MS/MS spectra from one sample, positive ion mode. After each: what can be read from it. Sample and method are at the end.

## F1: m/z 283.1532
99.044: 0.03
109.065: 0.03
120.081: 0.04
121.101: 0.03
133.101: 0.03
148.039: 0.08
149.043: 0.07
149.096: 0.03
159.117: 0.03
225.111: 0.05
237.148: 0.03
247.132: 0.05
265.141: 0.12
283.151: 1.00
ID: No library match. Formula: undetermined. Neutral losses: 2 H2O to 247.132, CH2O2 to 237.148. Small ions: 149.096 C10H13O+, 120.081 C8H10N+, 109.065 C7H9O+, 99.044 C5H7O2+. Possible markers: 120.081 (phenylalanine immonium). Observed at 152 s.

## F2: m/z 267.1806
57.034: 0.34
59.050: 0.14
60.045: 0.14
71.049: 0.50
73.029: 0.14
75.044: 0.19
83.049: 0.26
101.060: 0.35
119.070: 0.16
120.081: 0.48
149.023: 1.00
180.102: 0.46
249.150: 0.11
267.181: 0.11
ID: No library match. Formula: undetermined. Small ions: 120.081 C8H10N+, 119.070 C5H11O3+, 75.044 C3H7O2+, 59.050 C3H7O+. Possible markers: 120.081 (phenylalanine immonium). Observed at 138 s.

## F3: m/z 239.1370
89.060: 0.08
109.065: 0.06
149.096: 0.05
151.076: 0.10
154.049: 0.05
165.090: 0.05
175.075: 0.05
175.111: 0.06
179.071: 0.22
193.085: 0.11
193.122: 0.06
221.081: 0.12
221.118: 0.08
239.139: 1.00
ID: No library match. Formula: undetermined. Small ions: 149.096 C10H13O+, 89.060 C4H9O2+. Possible markers: 89.060 (polyethylene glycol unit). Observed at 123 s.

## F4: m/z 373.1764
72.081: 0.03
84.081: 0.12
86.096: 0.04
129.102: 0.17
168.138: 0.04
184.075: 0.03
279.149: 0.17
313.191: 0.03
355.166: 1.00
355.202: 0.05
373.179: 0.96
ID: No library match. Ranked ion formulas (unconfirmed): C20H25N2O5+, score 0.88. Top candidate: [M+H]+ of C20H24N2O5. If C20H25N2O5+: assigned ions: 355.166 C20H23N2O4+, 279.149 C18H19N2O+, 168.138 C10H18NO+, 129.102 C6H13N2O+, 86.096 C5H12N+, 84.081 C5H10N+. Neutral losses: H2O to 355.166. Observed at 140 s.

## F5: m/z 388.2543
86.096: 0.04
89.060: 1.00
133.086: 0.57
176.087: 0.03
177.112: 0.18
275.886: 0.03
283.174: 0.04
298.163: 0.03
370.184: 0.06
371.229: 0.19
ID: [M+NH4]+ of C16H34O9, probably Octaethylene glycol, OCCOCCOCCOCCOCCOCCOCCOCCO. Likely class: Organooxygen compounds. Observed at 149 s.
Peaks: m/z 89.060 C4H9O2+ | m/z 177.112 C8H17O4+ | m/z 371.229 C16H35O9+
Candidates for C16H34O9 [M+NH4]+, with the chance of each: Octaethylene glycol, OCCOCCOCCOCCOCCOCCOCCOCCO: 89% | none of these: 11%

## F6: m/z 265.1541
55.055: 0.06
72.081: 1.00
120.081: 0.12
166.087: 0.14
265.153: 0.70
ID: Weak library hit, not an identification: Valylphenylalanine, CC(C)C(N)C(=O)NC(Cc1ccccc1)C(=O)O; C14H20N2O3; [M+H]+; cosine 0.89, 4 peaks. Ranked ion formulas (unconfirmed): C14H21N2O3+, score 0.22. Small ions: 166.087 C9H12NO2+, 120.081 C8H10N+, 72.081 C4H10N+. Observed at 123 s.

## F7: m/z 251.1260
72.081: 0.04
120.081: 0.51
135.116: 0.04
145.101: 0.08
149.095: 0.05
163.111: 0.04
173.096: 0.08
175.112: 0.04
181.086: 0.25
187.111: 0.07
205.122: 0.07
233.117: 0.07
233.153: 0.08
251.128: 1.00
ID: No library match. Formula: undetermined. Small ions: 120.081 C8H10N+, 72.081 C4H10N+. Possible markers: 120.081 (phenylalanine immonium). Observed at 128 s.

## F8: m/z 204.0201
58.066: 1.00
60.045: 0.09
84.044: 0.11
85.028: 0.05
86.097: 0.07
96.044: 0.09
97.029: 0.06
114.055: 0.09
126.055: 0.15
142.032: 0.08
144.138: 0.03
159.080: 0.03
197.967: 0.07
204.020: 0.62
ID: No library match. Formula: undetermined. Small ions: 126.055 C6H8NO2+. Observed at 113 s.

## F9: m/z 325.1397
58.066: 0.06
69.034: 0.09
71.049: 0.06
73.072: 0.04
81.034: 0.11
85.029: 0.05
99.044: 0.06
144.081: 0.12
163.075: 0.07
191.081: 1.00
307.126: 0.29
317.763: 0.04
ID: [M+H]+ of C15H20N2O6, probably Quinoxalinedione + 2Methyl +, Cc1cc2[nH]c(=O)c(=O)n(CC(O)C(O)C(O)CO)c2cc1C. Observed at 150 s.
Peaks: m/z 58.066 C3H8N+ | m/z 69.034 C4H5O+ | m/z 71.049 C4H7O+ | m/z 81.034 C5H5O+ | m/z 85.029 C4H5O2+ | m/z 99.044 C5H7O2+ | m/z 144.081 C10H10N+ | m/z 163.075 C10H11O2+ | m/z 191.081 C10H11N2O2+
Candidates for C15H20N2O6 [M+H]+, with the chance of each: Quinoxalinedione + 2Methyl +, Cc1cc2[nH]c(=O)c(=O)n(CC(O)C(O)C(O)CO)c2cc1C: 82% | none of these: 18%

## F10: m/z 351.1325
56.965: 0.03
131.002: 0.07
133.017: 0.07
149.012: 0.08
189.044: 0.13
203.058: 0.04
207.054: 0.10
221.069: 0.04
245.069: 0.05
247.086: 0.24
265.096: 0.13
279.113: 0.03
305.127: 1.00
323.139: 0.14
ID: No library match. Formula: undetermined. Neutral losses: CO to 323.139, CH2O2 to 305.127. Observed at 136 s.

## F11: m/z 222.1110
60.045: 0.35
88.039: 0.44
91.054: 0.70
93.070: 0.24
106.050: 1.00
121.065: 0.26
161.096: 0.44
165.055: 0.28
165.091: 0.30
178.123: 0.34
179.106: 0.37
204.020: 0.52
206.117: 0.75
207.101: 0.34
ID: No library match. Formula: undetermined. Small ions: 165.091 C10H13O2+, 121.065 C8H9O+, 106.050 C3H8NO3+, 93.070 C7H9+, 91.054 C7H7+, 88.039 C3H6NO2+, 60.045 C2H6NO+. Possible markers: 91.054 (benzyl or tropylium). Observed at 117 s.

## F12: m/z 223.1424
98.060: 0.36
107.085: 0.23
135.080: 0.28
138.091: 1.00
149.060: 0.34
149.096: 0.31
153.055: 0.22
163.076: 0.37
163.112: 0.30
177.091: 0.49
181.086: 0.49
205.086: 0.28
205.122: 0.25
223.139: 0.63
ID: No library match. Formula: undetermined. Small ions: 163.112 C11H15O+, 149.096 C10H13O+, 138.091 C8H12NO+, 135.080 C9H11O+, 107.085 C8H11+, 98.060 C5H8NO+. Observed at 141 s.

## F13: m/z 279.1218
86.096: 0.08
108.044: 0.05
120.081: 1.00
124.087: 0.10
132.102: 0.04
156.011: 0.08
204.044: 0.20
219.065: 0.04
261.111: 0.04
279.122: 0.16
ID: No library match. Formula: undetermined. Small ions: 124.087 C6H10N3+, 120.081 C8H10N+, 86.096 C5H12N+. Possible markers: 120.081 (phenylalanine immonium). Observed at 150 s.

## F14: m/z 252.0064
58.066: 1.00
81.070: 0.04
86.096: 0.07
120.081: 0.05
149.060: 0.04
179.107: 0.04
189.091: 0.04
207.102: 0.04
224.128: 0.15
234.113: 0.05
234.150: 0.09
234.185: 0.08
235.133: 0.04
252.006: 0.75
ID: [M+Na]+ of C9H9Cl2N3; best candidate, uncertain: clonidine, Clc1cccc(Cl)c1N=C1NCCN1. Observed at 144 s.
Peaks: m/z 58.066 C3H8N+ | m/z 252.006 precursor
Candidates for C9H9Cl2N3 [M+Na]+, with the chance of each: clonidine, Clc1cccc(Cl)c1N=C1NCCN1: 67% | none of these: 33%

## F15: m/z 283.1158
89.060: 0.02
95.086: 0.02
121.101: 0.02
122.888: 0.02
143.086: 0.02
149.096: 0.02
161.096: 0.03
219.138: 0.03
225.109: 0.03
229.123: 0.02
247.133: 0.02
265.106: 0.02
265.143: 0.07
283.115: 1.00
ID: Tentative composition C12H20NaO6+. This scan alone may not settle the call. Observed at 141 s.

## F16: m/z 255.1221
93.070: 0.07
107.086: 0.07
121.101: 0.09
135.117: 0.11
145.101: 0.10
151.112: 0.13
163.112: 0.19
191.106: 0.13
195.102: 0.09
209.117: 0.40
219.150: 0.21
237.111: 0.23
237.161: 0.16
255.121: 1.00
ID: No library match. Formula: undetermined. Neutral losses: H2O to 237.111, CH2O2 to 209.117, C2H4O2 to 195.102, CH2O2 + H2O to 191.106. Small ions: 163.112 C11H15O+, 151.112 C10H15O+, 107.086 C8H11+, 93.070 C7H9+. Observed at 135 s.

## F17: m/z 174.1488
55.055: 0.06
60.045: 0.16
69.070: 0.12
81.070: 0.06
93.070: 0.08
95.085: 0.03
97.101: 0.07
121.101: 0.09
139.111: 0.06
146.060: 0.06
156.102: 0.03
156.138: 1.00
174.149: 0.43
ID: [M+H]+ of C9H19NO2; best candidate, uncertain: 9-aminononanoic acid, NCCCCCCCCC(=O)O. Observed at 119 s.
Peaks: m/z 55.055 C4H7+ | m/z 60.045 C2H6NO+ | m/z 69.070 C5H9+ | m/z 81.070 C6H9+ | m/z 93.070 C7H9+ | m/z 97.101 C7H13+ | m/z 139.111 C9H15O+ | m/z 156.138 C9H18NO+ | m/z 174.149 precursor
Candidates for C9H19NO2 [M+H]+, with the chance of each: 9-aminononanoic acid, NCCCCCCCCC(=O)O: 66% | none of these: 34%

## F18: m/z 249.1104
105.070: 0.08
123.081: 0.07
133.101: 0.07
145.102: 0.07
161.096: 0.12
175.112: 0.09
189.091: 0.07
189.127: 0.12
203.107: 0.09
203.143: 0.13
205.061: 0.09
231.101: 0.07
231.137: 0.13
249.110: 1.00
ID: Tentative composition C12H18NaO4+. This scan alone may not settle the call. Observed at 153 s.
Peaks: m/z 105.070 C8H9+ | m/z 123.081 C8H11O+ | m/z 161.096 C11H13O+ | m/z 175.112 C12H15O+ | m/z 189.091 C12H13O2+ | m/z 249.110 precursor

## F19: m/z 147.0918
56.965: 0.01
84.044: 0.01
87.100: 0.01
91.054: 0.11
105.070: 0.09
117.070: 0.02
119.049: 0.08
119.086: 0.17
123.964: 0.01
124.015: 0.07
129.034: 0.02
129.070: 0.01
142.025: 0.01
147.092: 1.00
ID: C9H11N2+; most likely C9H10N2 as [M+H]+. No structure assigned. Observed at 134 s.

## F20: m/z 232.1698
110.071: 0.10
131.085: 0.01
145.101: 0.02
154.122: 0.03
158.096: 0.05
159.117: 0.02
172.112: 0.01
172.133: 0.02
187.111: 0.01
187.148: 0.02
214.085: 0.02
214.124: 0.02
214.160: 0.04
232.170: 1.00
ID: Tentative composition C15H22NO+. Observed at 150 s.
Peaks: m/z 131.085 C10H11+ | m/z 154.122 C9H16NO+ | m/z 158.096 C11H12N+ | m/z 172.112 C12H14N+ | m/z 187.111 C13H15O+ | m/z 187.148 C14H19+ | m/z 214.160 C15H20N+ | m/z 232.170 precursor
Candidates for C15H21NO [M+H]+, with the chance of each: Indanyl-N-ethylbuphedrone, CCNC(CC)C(=O)c1ccc2c(c1)CCC2: 12% | none of these: 88%

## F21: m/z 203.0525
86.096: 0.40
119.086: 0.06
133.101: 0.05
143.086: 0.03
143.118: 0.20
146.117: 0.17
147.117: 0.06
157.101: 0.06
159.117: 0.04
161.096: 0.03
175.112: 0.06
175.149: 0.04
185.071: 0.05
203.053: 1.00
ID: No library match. Formula: undetermined. Small ions: 143.086 C11H11+. Observed at 120 s.

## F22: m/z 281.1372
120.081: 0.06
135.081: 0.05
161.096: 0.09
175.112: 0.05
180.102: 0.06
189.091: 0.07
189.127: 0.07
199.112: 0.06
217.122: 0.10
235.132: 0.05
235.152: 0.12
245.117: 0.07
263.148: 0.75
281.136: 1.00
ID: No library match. Formula: undetermined. Neutral losses: CH2O2 + H2O to 217.122. Small ions: 135.081 C9H11O+, 120.081 C8H10N+. Observed at 154 s.

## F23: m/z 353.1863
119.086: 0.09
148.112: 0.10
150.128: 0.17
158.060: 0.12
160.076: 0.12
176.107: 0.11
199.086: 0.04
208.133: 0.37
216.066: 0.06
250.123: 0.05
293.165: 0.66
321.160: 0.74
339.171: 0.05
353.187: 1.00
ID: C21H25N2O3+; most likely C21H24N2O3 as [M+H]+. No structure assigned. Observed at 146 s.
Peaks: m/z 119.086 C9H11+ | m/z 148.112 C10H14N+ | m/z 150.128 C10H16N+ | m/z 158.060 C10H8NO+ | m/z 160.076 C10H10NO+ | m/z 176.107 C11H14NO+ | m/z 199.086 C12H11N2O+ | m/z 208.133 C12H18NO2+ | m/z 216.066 C12H10NO3+ | m/z 250.123 C17H16NO+ | m/z 293.165 C19H21N2O+ | m/z 321.160 C20H21N2O2+ | m/z 339.171 C20H23N2O3+ | m/z 353.187 precursor
Candidates for C21H24N2O3 [M+H]+, with the chance of each: CCC1=CC2CN3CCC4(O)C(=Nc5ccccc54)C(C(=O)OC)(C2)C13: 7% | CC=C1CC2CN3CCC4(Nc5ccccc5C4=O)C(C(=O)OC)(C2)C13 (in silico): 3% | CCC1=CC2CN3CCC4(C(=O)Nc5ccccc54)C(C(=O)OC)(C2)C13 (in silico): 3% | none of these: 87%

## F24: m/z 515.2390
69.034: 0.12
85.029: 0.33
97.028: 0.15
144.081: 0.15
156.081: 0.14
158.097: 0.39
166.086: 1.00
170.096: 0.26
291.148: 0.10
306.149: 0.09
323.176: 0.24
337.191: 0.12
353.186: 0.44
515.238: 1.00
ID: Tentatively CC=C1CN2C3CC1C(COC1OC(CO)C(O)C(O)C1O)(C(=O)OC)C2Cc1c3[nH]c2ccccc12 or a related isomer (C27H34N2O8, [M+H]+). Observed at 145 s.
Peaks: m/z 69.034 C4H5O+ | m/z 85.029 C4H5O2+ | m/z 97.028 C5H5O2+ | m/z 144.081 C10H10N+ | m/z 156.081 C11H10N+ | m/z 158.097 C11H12N+ | m/z 166.086 C9H12NO2+ | m/z 170.096 C12H12N+ | m/z 306.149 C20H20NO2+ | m/z 323.176 C20H23N2O2+ | m/z 337.191 C21H25N2O2+ | m/z 353.186 C21H25N2O3+ | m/z 515.238 precursor
Candidates for C27H34N2O8 [M+H]+, with the chance of each: CC=C1CN2C3CC1C(COC1OC(CO)C(O)C(O)C1O)(C(=O)OC)C2Cc1c3[nH]c2ccccc12: 53% | none of these: 47%

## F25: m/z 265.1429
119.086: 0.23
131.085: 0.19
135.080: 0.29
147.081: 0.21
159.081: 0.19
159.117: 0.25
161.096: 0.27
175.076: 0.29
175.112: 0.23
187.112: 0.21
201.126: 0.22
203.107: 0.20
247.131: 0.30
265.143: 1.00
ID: C15H21O4+; most likely C15H20O4 as [M+H]+. No structure assigned. Observed at 147 s.
Peaks: m/z 119.086 C9H11+ | m/z 131.085 C10H11+ | m/z 135.080 C9H11O+ | m/z 147.081 C10H11O+ | m/z 159.081 C11H11O+ | m/z 161.096 C11H13O+ | m/z 175.076 C11H11O2+ | m/z 175.112 C12H15O+ | m/z 187.112 C13H15O+ | m/z 201.126 C14H17O+ | m/z 203.107 C13H15O2+ | m/z 265.143 precursor

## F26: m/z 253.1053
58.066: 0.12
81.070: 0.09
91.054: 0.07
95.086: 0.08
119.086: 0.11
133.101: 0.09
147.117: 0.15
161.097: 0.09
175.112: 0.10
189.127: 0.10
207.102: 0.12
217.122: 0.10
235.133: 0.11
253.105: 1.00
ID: Tentative composition C11H18NaO5+. Another ion of the same compound would help confirm this. Observed at 137 s.

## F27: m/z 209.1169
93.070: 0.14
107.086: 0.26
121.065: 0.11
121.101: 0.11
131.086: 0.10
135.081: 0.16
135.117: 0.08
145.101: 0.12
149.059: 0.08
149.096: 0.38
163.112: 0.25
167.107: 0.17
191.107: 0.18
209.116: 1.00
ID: Tentatively 12-hydroxyjasmonic acid, O=C(O)CC1CCC(=O)C1CC=CCCO or a related isomer (C12H18O4, [M+H-H2O]+). Observed at 125 s.
Peaks: m/z 93.070 C7H9+ | m/z 107.086 C8H11+ | m/z 121.065 C8H9O+ | m/z 131.086 C10H11+ | m/z 135.081 C9H11O+ | m/z 149.059 C9H9O2+ | m/z 149.096 C10H13O+ | m/z 163.112 C11H15O+ | m/z 167.107 C10H15O2+ | m/z 191.107 C12H15O2+ | m/z 209.116 precursor
Candidates for C12H18O4 [M+H-H2O]+, with the chance of each: 12-hydroxyjasmonic acid, O=C(O)CC1CCC(=O)C1CC=CCCO: 17% | 4'-hydroxyjasmonic acid, CC(O)C=CCC1C(=O)CCC1CC(=O)O: 6% | none of these: 77%

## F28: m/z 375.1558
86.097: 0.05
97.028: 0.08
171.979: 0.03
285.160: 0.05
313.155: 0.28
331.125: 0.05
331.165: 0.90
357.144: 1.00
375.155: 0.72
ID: C19H23N2O6+; most likely C19H22N2O6 as [M+H]+. No structure assigned. Observed at 152 s.
Peaks: m/z 86.097 C5H12N+ | m/z 97.028 C5H5O2+ | m/z 285.160 C17H21N2O2+ | m/z 313.155 C18H21N2O3+ | m/z 331.165 C18H23N2O4+ | m/z 357.144 C19H21N2O5+ | m/z 375.155 precursor

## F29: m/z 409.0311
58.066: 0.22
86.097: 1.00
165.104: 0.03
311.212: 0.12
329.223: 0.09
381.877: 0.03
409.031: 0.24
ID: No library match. Ranked ion formulas (unconfirmed): C18H19BrClN2O2+, score 0.70; C20H13N2O4S2+, score 0.22. Top candidate: [M+H]+ of C18H18BrClN2O2. If C18H19BrClN2O2+: peaks explained: 86.097 C5H12N+, 58.066 C3H8N+. Observed at 133 s.

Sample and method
Source given for the study: environmental samples
Acquired on: Q Exactive
Run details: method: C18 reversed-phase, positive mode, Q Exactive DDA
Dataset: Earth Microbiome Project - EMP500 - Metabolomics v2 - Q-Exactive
